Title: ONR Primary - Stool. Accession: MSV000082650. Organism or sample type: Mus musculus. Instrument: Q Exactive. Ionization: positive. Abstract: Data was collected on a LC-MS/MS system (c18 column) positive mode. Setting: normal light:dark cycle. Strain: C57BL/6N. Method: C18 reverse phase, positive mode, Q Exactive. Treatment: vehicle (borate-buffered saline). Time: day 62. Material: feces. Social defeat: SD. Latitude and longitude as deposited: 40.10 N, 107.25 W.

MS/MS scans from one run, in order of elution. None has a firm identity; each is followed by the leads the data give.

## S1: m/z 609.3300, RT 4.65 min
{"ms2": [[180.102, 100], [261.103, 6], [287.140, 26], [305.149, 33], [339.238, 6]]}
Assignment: Ion formula probably C33H45N4O7+. Class: Tetrapyrroles and derivatives. This scan alone may not settle the call.
Peak assignments: 339.238 C16H35O7+; 305.149 C16H21N2O4+; 287.140 C16H19N2O3+; 261.103 C17H13N2O+; 180.102 C10H14NO2+

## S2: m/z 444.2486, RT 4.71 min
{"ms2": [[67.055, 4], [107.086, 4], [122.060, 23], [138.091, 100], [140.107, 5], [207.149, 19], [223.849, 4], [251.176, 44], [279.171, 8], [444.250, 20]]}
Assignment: Ranked ion formulas (unconfirmed): C24H34N3O5+ (79% of fragment height). Top candidate: [M+H]+ of C24H33N3O5. If C24H34N3O5+: assigned ions: 279.171 C15H23N2O3+, 251.176 C14H23N2O2+, 207.149 C12H19N2O+, 140.107 C8H14NO+, 138.091 C8H12NO+, 122.060 C7H8NO+, 107.086 C8H11+.

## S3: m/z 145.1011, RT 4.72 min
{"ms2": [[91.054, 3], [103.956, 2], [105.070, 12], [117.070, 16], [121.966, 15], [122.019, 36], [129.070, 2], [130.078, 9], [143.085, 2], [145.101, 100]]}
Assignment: The ion is C11H13+. This scan alone may not settle the call.

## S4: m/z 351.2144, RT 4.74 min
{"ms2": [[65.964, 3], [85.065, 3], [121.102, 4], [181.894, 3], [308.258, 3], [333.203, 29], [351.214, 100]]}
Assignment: Ion formula probably C18H32NaO5+.
Peak assignments: 351.214 C18H32NaO5+ precursor; 333.203 C18H30NaO4+ (H2O lost); 121.102 C9H13+; 85.065 C5H9O+

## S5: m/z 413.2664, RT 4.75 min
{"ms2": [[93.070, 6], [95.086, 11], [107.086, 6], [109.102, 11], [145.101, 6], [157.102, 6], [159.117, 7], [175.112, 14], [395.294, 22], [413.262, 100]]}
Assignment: Small ions: 159.117 C12H15+, 157.102 C12H13+, 145.101 C11H13+, 109.102 C8H13+, 107.086 C8H11+, 95.086 C7H11+, 93.070 C7H9+.

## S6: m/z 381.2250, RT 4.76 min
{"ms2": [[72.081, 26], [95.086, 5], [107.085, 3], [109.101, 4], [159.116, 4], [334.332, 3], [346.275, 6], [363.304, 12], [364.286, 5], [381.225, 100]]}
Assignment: Small ions: 109.101 C8H13+, 107.085 C8H11+, 95.086 C7H11+, 72.081 C4H10N+.

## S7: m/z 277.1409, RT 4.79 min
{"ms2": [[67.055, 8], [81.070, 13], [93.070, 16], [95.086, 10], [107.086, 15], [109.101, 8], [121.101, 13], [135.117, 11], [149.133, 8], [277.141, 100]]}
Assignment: Likely formula C14H22O4 ([M+Na]+, ion C14H22NaO4+).
Peak assignments: 277.141 C14H22NaO4+ precursor; 149.133 C11H17+ (C3H5NaO4 lost); 135.117 C10H15+ (C4H7NaO4 lost); 121.101 C9H13+ (C5H9NaO4 lost); 109.101 C8H13+ (C6H9NaO4 lost); 107.086 C8H11+ (C6H11NaO4 lost); 95.086 C7H11+ (C7H11NaO4 lost); 93.070 C7H9+ (C7H13NaO4 lost); 81.070 C6H9+ (C8H13NaO4 lost); 67.055 C5H7+

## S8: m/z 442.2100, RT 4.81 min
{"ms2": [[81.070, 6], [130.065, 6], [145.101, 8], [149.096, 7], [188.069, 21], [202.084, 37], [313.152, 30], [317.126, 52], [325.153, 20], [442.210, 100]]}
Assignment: Likely formula C25H29N3O3 ([M+Na]+, ion C25H29N3NaO3+).
Peak assignments: 442.210 C25H29N3NaO3+ precursor; 325.153 C17H22N2NaO3+ (C8H7N lost); 317.126 C18H18N2NaO2+ (C7H11NO lost); 313.152 C16H22N2NaO3+ (C9H7N lost); 202.084 C10H13NNaO2+; 188.069 C9H11NNaO2+; 149.096 C10H13O+; 145.101 C11H13+; 130.065 C9H8N+; 81.070 C6H9+

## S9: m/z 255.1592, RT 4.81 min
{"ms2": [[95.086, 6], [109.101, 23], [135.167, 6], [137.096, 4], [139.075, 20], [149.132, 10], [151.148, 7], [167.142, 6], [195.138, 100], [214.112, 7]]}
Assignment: Likely formula C14H22O4 ([M+H]+, ion C14H23O4+).
Peak assignments: 195.138 C12H19O2+ (C2H4O2 lost); 167.142 C11H19O+ (C3H4O3 lost); 151.148 C11H19+ (C3H4O4 lost); 149.132 C11H17+ (C3H6O4 lost); 139.075 C8H11O2+ (C6H12O2 lost); 137.096 C9H13O+ (C5H10O3 lost); 109.101 C8H13+ (C6H10O4 lost); 95.086 C7H11+ (C7H12O4 lost)

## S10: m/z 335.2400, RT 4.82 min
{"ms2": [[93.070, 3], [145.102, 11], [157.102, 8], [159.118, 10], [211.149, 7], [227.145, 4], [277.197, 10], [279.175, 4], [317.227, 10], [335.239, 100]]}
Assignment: Small ions: 159.118 C12H15+, 145.102 C11H13+, 93.070 C7H9+.

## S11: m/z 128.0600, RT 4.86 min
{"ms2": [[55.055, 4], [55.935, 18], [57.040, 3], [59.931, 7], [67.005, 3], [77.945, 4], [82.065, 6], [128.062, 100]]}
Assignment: Small ions: 82.065 C5H8N+, 55.055 C4H7+.

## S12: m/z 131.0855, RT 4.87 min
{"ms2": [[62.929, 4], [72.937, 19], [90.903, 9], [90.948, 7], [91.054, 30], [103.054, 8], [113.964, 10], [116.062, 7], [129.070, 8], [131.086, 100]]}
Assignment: Ion formula probably C10H11+.

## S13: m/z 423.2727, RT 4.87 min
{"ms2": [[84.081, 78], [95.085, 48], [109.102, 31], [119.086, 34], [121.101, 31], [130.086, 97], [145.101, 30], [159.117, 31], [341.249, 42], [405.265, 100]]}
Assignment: Small ions: 159.117 C12H15+, 145.101 C11H13+, 130.086 C6H12NO2+, 121.101 C9H13+, 119.086 C9H11+, 109.102 C8H13+, 95.085 C7H11+, 84.081 C5H10N+.

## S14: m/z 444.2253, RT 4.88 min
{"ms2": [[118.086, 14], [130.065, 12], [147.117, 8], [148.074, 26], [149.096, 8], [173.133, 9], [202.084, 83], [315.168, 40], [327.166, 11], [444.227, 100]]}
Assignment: Ion formula probably C25H31N3NaO3+.
Peak assignments: 444.227 C25H31N3NaO3+ precursor; 315.168 C16H24N2NaO3+ (C9H7N lost); 202.084 C10H13NNaO2+; 173.133 C13H17+; 149.096 C10H13O+; 148.074 C7H11NNaO+; 147.117 C11H15+; 130.065 C9H8N+; 118.086 C5H12NO2+

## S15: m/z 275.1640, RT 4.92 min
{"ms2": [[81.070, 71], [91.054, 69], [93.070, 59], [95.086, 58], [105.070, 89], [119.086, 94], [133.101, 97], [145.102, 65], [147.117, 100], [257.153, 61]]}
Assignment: The ion is C17H23O3+. This scan alone may not settle the call.
Peak assignments: 147.117 C11H15+ (C6H8O3 lost); 145.102 C11H13+ (C6H10O3 lost); 133.101 C10H13+ (C7H10O3 lost); 119.086 C9H11+ (C8H12O3 lost); 105.070 C8H9+ (C9H14O3 lost); 95.086 C7H11+ (C10H12O3 lost); 93.070 C7H9+ (C10H14O3 lost); 91.054 C7H7+ (C10H16O3 lost); 81.070 C6H9+ (C11H14O3 lost)

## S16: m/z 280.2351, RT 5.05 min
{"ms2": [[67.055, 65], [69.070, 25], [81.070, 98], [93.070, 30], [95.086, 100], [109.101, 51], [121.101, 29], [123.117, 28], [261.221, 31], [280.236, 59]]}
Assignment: The ion is C18H31O2+. Class: Fatty Acyls. The selected precursor is its M+1 isotope peak.

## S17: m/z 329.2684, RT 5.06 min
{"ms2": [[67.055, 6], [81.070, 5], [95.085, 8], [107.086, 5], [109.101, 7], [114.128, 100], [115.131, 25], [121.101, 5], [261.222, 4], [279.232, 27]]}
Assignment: The ion is C19H37O4+. This scan alone may not settle the call. Some main peaks are unassigned, so the spectrum may be mixed.

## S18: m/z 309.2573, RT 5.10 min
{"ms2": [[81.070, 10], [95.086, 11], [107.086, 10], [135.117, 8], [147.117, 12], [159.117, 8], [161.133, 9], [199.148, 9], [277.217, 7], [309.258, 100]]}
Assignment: Ion formula probably C23H33+. This scan alone may not settle the call.
Peak assignments: 309.258 C23H33+ precursor; 199.148 C15H19+ (C8H14 lost); 161.133 C12H17+ (C11H16 lost); 159.117 C12H15+ (C11H18 lost); 147.117 C11H15+ (C12H18 lost); 135.117 C10H15+ (C13H18 lost); 107.086 C8H11+; 95.086 C7H11+; 81.070 C6H9+

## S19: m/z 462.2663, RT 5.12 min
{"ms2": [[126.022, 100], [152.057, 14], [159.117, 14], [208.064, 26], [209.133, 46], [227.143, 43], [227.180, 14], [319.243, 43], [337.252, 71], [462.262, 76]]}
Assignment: Ranked ion formulas (unconfirmed): C26H40NO4S+ (86% of fragment height). If C26H40NO4S+: main product ions: 337.252 C24H33O+, 319.243 C24H31+, 227.180 C17H23+, 227.143 C16H19O+, 209.133 C16H17+, 208.064 C7H14NO4S+, 159.117 C12H15+, 126.022 C2H8NO3S+.

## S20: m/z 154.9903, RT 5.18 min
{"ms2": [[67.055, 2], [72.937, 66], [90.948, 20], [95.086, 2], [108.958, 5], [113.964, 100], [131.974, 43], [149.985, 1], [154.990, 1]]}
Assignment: Reads as inorganic or metal-containing ion.

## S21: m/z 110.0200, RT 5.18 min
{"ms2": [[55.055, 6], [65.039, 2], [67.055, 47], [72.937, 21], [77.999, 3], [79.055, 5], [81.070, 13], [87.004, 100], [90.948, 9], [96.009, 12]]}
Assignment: Not annotated.

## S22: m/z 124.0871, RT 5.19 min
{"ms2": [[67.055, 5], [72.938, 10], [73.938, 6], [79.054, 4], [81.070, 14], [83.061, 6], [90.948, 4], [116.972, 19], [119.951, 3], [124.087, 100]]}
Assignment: The ion is C6H10N3+.

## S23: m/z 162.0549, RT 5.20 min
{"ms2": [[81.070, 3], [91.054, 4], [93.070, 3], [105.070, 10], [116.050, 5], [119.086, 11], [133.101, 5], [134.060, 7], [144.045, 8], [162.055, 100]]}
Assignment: Likely formula C9H7NO2 ([M+H]+, ion C9H8NO2+).

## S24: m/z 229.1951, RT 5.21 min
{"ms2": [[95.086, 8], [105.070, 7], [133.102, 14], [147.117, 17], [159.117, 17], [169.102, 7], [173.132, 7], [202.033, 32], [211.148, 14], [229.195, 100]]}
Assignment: Ion formula probably C17H25+.
Peak assignments: 229.195 C17H25+ precursor; 173.132 C13H17+ (C4H8 lost); 159.117 C12H15+ (C5H10 lost); 147.117 C11H15+ (C6H10 lost); 133.102 C10H13+ (C7H12 lost); 105.070 C8H9+ (C9H16 lost); 95.086 C7H11+ (C10H14 lost)

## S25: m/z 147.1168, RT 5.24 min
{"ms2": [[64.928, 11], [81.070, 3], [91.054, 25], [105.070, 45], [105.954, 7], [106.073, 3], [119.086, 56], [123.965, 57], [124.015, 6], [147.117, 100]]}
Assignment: Ion formula probably C11H15+. Possibly formed in the source.
Peak assignments: 147.117 C11H15+ precursor; 119.086 C9H11+ (C2H4 lost); 105.070 C8H9+ (C3H6 lost); 91.054 C7H7+ (C4H8 lost); 81.070 C6H9+ (C5H6 lost)

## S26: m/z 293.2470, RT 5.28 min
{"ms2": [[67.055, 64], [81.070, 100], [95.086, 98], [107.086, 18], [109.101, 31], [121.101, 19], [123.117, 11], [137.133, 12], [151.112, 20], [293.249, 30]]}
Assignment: A weak lead: FA 18:3 methyl ester, C19H32O2, [M+H]+.
Peak assignments: 293.249 C19H33O2+ precursor; 151.112 C10H15O+ (C9H18O lost); 137.133 C10H17+ (C9H16O2 lost); 123.117 C9H15+ (C10H18O2 lost); 121.101 C9H13+ (C10H20O2 lost); 109.101 C8H13+ (C11H20O2 lost); 107.086 C8H11+ (C11H22O2 lost); 95.086 C7H11+ (C12H22O2 lost); 81.070 C6H9+; 67.055 C5H7+

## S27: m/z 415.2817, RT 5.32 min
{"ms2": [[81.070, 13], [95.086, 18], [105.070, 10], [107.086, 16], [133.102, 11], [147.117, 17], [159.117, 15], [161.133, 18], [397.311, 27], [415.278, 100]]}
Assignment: Small ions: 161.133 C12H17+, 159.117 C12H15+, 147.117 C11H15+, 133.102 C10H13+, 107.086 C8H11+, 105.070 C8H9+, 95.086 C7H11+, 81.070 C6H9+.

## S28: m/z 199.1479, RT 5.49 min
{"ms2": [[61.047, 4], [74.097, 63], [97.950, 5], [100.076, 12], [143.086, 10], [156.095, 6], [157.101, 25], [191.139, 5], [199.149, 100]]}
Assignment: The ion is C15H19+. This scan alone may not settle the call.

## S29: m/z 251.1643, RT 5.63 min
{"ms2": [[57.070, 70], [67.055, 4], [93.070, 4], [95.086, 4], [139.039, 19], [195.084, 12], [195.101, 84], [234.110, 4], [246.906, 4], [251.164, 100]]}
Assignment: [M+H]+ of C15H22O3; best candidate, uncertain: 3,5-Di-Tert-Butyl-4-Hydroxybenzoic Acid, CC(C)(C)c1cc(C(=O)O)cc(C(C)(C)C)c1O. Class: Benzene and substituted derivatives.
Ranked candidates for C15H22O3 [M+H]+: 3,5-Di-Tert-Butyl-4-Hydroxybenzoic Acid, CC(C)(C)c1cc(C(=O)O)cc(C(C)(C)C)c1O (0.69); not listed (0.31)
Peak assignments: 251.164 C15H23O3+ precursor; 195.101 C11H15O3+ (C4H8 lost); 139.039 C7H7O3+ (C8H16 lost); 95.086 C7H11+ (C8H12O3 lost); 93.070 C7H9+ (C8H14O3 lost); 67.055 C5H7+ (C10H16O3 lost); 57.070 C4H9+ (C11H14O3 lost)

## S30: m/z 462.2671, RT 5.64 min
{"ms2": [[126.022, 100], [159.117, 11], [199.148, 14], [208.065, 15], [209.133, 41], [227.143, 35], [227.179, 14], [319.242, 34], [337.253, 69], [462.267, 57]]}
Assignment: Ion formula probably C26H40NO4S+.
Peak assignments: 462.267 C26H40NO4S+ precursor; 337.253 C24H33O+ (C2H7NO3S lost); 319.242 C24H31+ (C2H9NO4S lost); 227.179 C17H23+; 227.143 C16H19O+; 209.133 C16H17+; 208.065 C7H14NO4S+; 199.148 C15H19+; 159.117 C12H15+; 126.022 C2H8NO3S+
